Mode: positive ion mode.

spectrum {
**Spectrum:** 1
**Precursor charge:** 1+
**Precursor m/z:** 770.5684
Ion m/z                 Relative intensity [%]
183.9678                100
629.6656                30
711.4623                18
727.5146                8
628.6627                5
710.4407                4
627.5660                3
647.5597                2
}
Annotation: Ion formula probably C43H81NO8P+. Much of the strong signal is not assigned to this ion. RT = 55.3 min

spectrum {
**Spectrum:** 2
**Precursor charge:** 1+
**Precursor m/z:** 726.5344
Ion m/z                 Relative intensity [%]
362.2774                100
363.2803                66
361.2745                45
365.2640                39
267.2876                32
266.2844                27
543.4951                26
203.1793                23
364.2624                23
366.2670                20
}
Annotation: Ion formula probably C41H75NO7P+. What was isolated is the M+2 isotope of that ion. Estimated probability 0.88. RT = 56.2 min

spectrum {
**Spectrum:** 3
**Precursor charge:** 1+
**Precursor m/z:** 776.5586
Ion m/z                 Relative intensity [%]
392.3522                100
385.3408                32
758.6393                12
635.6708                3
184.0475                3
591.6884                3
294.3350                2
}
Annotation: Composition C45H79NO7P+; not identified further. Likely class: Glycerophospholipids. A better scan would help confirm this. Estimated probability 0.98. RT = 59.0 min.
Assigned peaks: 392.3522: C25H46NO2+

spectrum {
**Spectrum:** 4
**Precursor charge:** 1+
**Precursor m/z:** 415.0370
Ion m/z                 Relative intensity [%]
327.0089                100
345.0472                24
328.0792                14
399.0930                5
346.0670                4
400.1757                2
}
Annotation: Likely inorganic or metal-containing ion. A better scan would help confirm this. Estimated probability 0.78. RT = 55.9 min

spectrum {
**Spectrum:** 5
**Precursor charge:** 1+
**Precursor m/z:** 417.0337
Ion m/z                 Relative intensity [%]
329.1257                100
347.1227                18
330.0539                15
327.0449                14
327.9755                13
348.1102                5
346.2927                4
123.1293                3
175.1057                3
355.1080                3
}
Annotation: Likely inorganic or metal-containing ion. A better scan would help confirm this. Estimated probability 0.78. RT = 56.0 min

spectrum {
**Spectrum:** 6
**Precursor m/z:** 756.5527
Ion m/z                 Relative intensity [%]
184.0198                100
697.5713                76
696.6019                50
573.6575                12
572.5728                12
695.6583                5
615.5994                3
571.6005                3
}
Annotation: Ion formula probably C42H79NO8P+. A better scan would help confirm this. Much of the strong signal is not assigned to this ion. RT = 55.1 min

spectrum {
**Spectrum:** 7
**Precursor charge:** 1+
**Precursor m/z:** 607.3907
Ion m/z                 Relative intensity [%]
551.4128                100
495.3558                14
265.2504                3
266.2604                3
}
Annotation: Ion formula probably C38H56O4P+. A better scan would help confirm this. RT = 54.8 min

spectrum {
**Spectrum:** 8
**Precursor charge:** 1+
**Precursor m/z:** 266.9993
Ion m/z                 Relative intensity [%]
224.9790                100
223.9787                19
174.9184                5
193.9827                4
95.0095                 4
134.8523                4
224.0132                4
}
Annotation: Likely inorganic or metal-containing ion. Estimated probability 0.65. RT = 55.9 min

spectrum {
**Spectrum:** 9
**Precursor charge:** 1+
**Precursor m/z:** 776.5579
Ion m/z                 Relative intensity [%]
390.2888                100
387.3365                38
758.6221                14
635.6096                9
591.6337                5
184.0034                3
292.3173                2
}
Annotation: Composition C45H79NO7P+; not identified further. Likely class: Glycerophospholipids. A better scan would help confirm this. Estimated probability 0.98. RT = 56.9 min

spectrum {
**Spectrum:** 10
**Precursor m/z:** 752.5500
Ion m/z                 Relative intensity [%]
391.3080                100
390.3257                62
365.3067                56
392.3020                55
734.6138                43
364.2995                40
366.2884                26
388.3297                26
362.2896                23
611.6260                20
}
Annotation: Ion formula probably C43H77NO7P+. What was isolated is the M+2 isotope of that ion. Estimated probability 0.56. RT = 56.5 min

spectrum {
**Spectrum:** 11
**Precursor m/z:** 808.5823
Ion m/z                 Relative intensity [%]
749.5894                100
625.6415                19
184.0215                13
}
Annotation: Ion formula probably C46H83NO8P+. A better scan would help confirm this. RT = 57.7 min

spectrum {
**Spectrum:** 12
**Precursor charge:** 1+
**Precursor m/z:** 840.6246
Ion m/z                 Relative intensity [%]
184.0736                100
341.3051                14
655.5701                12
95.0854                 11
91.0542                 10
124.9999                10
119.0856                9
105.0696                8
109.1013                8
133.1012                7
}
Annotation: Fragments with one fitting formula: 133.1012 C10H13+, 119.0856 C9H11+, 109.1013 C8H13+, 105.0696 C8H9+, 95.0854 C7H11+, 91.0542 C7H7+. RT = 54.8 min

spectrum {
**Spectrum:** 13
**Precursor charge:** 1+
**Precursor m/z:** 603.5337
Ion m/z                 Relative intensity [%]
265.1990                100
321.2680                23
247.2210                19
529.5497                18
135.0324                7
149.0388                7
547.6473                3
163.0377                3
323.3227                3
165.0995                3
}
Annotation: Composition C39H71O4+; not identified further. A better scan would help confirm this. Much of the strong signal is not assigned to this ion. RT = 57.4 min

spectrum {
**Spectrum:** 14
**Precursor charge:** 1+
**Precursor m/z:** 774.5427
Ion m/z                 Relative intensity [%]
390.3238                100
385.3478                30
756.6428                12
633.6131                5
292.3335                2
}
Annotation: Composition C45H77NO7P+; not identified further. A better scan would help confirm this. Estimated probability 0.97. RT = 55.9 min.
Assigned peaks: 385.3478: C27H45O+

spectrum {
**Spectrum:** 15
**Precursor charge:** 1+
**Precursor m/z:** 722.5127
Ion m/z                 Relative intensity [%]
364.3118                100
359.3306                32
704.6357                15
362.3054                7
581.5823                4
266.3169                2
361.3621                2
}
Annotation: Composition C41H73NO7P+; not identified further. A better scan would help confirm this. Estimated probability 0.95. RT = 54.1 min.
Assigned peaks: 362.3054: C23H40NO2+ | 359.3306: C25H43O+

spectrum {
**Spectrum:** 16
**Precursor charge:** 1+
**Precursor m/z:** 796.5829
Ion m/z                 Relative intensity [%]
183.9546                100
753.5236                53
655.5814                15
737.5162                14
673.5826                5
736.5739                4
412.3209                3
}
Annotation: Ion formula probably C45H83NO8P+. A better scan would help confirm this. RT = 56.2 min

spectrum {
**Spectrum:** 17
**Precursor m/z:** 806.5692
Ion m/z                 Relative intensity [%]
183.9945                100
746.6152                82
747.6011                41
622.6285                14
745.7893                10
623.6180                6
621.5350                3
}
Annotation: Ion formula probably C46H81NO8P+. A better scan would help confirm this. RT = 55.1 min

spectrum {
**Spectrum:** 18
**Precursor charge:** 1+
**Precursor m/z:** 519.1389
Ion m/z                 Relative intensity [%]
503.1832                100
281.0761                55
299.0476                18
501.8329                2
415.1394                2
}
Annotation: Likely siloxane background ion. A better scan would help confirm this. Estimated probability 0.93. RT = 56.0 min

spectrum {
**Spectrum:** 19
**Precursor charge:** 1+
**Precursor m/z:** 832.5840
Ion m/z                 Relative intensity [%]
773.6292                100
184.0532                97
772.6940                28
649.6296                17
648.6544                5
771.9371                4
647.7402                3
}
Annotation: Ion formula probably C48H83NO8P+. A better scan would help confirm this. Much of the strong signal is not assigned to this ion. RT = 55.3 min

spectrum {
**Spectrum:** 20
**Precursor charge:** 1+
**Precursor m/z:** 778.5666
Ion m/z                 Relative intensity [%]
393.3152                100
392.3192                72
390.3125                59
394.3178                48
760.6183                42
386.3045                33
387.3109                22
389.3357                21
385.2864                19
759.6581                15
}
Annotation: Ion formula probably C45H79NO7P+. What was isolated is the M+2 isotope of that ion. Estimated probability 0.78. RT = 58.5 min

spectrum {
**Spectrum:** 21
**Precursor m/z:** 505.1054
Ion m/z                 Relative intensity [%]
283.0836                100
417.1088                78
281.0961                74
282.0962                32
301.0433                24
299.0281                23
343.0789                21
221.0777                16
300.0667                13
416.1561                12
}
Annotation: Likely siloxane background ion. A better scan would help confirm this. Estimated probability 0.93. RT = 56.0 min

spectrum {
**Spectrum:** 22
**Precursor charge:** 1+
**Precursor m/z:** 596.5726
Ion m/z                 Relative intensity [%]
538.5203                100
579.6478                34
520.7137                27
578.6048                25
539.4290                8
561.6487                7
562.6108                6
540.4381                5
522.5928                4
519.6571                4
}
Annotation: Likely inorganic or metal-containing ion. Estimated probability 0.65. RT = 56.4 min

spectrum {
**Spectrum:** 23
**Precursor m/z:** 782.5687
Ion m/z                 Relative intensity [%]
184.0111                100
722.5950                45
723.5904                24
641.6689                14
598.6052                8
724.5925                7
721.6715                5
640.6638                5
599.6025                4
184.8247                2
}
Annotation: Ion formula probably C44H81NO8P+. A better scan would help confirm this. Much of the strong signal is not assigned to this ion. RT = 56.6 min

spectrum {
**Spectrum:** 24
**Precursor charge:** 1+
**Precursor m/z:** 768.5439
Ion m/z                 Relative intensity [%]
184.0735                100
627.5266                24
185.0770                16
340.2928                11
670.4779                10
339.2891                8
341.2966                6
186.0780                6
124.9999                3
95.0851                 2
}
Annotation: Ion formula probably C43H77NO8P+. What was isolated is the M+2 isotope of that ion. Estimated probability 0.58. RT = 54.9 min

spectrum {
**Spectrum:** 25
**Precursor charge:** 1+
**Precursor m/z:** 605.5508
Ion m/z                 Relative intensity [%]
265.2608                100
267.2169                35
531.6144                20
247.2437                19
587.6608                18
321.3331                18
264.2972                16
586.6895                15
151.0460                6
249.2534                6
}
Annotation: Ion formula probably C39H73O4+. RT = 54.8 min

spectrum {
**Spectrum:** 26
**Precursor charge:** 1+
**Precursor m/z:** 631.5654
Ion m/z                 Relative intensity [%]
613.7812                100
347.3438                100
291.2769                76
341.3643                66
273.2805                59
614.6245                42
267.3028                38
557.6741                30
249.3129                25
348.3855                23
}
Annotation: Composition C41H75O4+; not identified further. A better scan would help confirm this. RT = 53.9 min

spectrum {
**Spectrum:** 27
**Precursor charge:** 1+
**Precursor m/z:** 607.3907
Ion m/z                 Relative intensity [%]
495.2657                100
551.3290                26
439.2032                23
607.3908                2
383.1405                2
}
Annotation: Likely formula C38H55O4P ([M+H]+, ion C38H56O4P+). Estimated probability 0.88. RT = 55.8 min.
Assigned peaks: 607.3908: C38H56O4P+ (precursor) | 551.3290: C34H48O4P+ (loss of C4H8) | 495.2657: C30H40O4P+ | 439.2032: C26H32O4P+
Ranked candidates for C38H55O4P [M+H]+: CC(C)(C)c1ccc(OP(=O)(Oc2ccc(C(C)(C)C)cc2C(C)(C)C)Oc2ccc(C(C)(C)C)cc2C(C)(C)C)cc1 (in silico), p=0.16 | (2-tert-butylphenyl) bis(2,4-ditert-butylphenyl) phosphate, CC(C)(C)c1ccc(OP(=O)(Oc2ccccc2C(C)(C)C)Oc2ccc(C(C)(C)C)cc2C(C)(C)C)c(C(C)(C)C)c1, p=0.04 | not listed, p=0.80

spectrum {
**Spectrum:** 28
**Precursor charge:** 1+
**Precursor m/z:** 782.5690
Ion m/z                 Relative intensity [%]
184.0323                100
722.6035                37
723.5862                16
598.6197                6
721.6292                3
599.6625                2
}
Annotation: Ion formula probably C44H81NO8P+. A better scan would help confirm this. RT = 55.5 min

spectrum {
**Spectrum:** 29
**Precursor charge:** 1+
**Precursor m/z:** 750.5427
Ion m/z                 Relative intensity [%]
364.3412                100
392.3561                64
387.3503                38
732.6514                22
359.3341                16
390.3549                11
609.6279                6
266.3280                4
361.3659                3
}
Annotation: Composition C43H77NO7P+; not identified further. A better scan would help confirm this. RT = 57.6 min

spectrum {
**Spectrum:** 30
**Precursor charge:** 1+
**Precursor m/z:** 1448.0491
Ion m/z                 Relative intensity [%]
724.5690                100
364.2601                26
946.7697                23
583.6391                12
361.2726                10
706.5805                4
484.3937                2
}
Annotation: Composition C82H149N2O14P2+; not identified further. This ion alone may not settle the call. Much of the strong signal is not assigned to this ion. RT = 56.3 min

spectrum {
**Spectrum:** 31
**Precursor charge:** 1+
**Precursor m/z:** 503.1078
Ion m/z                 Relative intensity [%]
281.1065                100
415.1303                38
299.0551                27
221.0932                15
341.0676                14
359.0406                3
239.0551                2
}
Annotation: Likely siloxane background ion. A better scan would help confirm this. Estimated probability 0.93. RT = 55.9 min

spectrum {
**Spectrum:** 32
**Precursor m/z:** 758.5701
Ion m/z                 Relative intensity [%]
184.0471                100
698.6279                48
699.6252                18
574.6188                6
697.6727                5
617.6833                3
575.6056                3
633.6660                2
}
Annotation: Ion formula probably C42H81NO8P+. A better scan would help confirm this. Much of the strong signal is not assigned to this ion. RT = 57.3 min

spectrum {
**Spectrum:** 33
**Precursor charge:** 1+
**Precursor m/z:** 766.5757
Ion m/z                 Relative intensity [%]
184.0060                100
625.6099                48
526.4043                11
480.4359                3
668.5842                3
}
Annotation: Ion formula probably C44H81NO7P+. A better scan would help confirm this. RT = 56.8 min

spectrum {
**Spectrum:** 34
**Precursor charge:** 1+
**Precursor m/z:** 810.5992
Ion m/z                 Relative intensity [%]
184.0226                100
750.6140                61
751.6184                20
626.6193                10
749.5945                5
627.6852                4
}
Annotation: Ion formula probably C46H85NO8P+. A better scan would help confirm this. RT = 58.2 min

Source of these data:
Organism: Homo sapiens
MS platform: LTQ Orbitrap Velos
Run details: material: primary lung fibroblasts; method: lipidomics LC-MS/MS, positive mode, HSS T3, LTQ Orbitrap Velos; time: 24 h; treatment: mock infection (no virus)
Study: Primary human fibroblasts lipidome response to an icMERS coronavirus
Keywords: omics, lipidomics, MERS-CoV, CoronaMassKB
